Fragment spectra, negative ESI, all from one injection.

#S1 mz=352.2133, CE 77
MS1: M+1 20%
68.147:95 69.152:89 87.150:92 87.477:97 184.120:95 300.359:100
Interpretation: Tentative composition C19H30NO5-. This scan alone may not settle the call. Much of the strong signal is not assigned to this ion. Elutes at 188 s.

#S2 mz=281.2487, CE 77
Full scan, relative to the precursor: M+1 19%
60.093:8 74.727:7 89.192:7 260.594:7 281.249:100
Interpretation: Composition C18H33O2-; not identified further. This scan alone may not settle the call. Elutes at 189 s.

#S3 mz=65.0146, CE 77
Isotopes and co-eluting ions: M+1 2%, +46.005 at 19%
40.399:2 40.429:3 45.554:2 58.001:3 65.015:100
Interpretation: Tentative composition C3HN2-. This scan alone may not settle the call. Elutes at 189 s.

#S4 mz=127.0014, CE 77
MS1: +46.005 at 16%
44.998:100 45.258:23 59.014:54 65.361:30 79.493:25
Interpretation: Probably not a sample metabolite as such: salt cluster ion, C3H4O4Na-. (p = 0.97). Elutes at 189 s.

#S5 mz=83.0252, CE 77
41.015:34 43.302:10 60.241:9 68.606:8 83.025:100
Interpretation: Ion C3H3N2O-, likely [M-H]- of C3H4N2O; structure open. This scan alone may not settle the call. (p = 0.89). Elutes at 189 s.
Ranked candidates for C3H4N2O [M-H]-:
N-cyanoacetamide, CC(=O)NC#N, p=33%
none of these, p=67%

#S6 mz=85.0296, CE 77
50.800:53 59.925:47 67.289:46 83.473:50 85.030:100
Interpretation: Composition C4H5O2-; not identified further. This scan alone may not settle the call. Much of the strong signal is not assigned to this ion. Elutes at 189 s.

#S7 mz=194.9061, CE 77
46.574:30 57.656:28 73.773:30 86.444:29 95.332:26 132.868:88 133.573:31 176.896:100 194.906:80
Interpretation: Likely inorganic or metal-containing ion. This scan alone may not settle the call. (p = 0.78). Elutes at 190 s.

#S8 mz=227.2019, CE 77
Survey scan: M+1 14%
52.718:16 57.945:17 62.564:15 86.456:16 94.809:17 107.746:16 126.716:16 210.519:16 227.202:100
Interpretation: Tentative composition C14H27O2-. This scan alone may not settle the call. Much of the strong signal is not assigned to this ion. Elutes at 190 s.

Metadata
MS platform: Thermo Orbitrap Exploris 240
Run type: blank
This injection: material: Bacterial cells
Study: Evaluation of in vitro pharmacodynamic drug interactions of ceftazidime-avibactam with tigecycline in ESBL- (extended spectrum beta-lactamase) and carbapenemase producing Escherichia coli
